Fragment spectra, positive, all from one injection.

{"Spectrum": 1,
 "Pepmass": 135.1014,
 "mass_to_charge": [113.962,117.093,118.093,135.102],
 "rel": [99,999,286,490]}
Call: C6H15O3+; most likely C6H14O3 as [M+H]+. No structure assigned. A better scan would help confirm this. Retention time: 0.8 min.
Peak formulas, by exact mass: 135.102 precursor; 117.093 C6H13O2+ (loss of H2O)

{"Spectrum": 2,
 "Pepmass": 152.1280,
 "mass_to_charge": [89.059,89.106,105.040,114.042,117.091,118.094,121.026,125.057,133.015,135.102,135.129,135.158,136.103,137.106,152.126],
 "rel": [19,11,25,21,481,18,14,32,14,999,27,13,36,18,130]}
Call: C6H18NO3+; most likely C6H14O3 as [M+NH4]+. No structure assigned. Retention time: 0.9 min.
Peak formulas, by exact mass: 152.126 precursor; 135.102 C6H15O3+ (loss of NH3); 117.091 C6H13O2+ (loss of H2O + NH3)
Candidates for C6H14O3 [M+NH4]+, with the chance of each: 1,1'-oxydi-2-propanol, CC(O)COCC(C)O, p=17%; poly(propylene glycol) macromolecule, CC(O)COC(C)CO, p=12%; 3-(3-hydroxypropoxy)propan-1-ol, OCCCOCCCO, p=7%; other, p=64%

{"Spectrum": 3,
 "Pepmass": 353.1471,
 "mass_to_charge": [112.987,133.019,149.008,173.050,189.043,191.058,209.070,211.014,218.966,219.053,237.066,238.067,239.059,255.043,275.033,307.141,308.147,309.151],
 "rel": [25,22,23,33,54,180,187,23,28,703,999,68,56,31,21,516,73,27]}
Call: Best ion formula, uncertain: C20H21N2O4+. A better scan would help confirm this. Retention time: 0.8 min.
Peak formulas, by exact mass: 307.141 C19H19N2O2+ (loss of CH2O2); 237.066 C14H9N2O2+; 209.070 C13H9N2O+

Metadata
Species: Homo sapiens
Mass spectrometer: maXis
Preparation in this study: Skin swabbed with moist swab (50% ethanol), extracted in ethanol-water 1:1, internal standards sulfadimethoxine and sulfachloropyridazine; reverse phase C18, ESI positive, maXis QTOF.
Method: C18 reverse phase, ESI positive, maXis
Clinical group: healthy
Material: facial skin swab
Extract: ethanol-water 1:1
Study: Shiseido skin samples
Keywords: skin, beauty products
MassIVE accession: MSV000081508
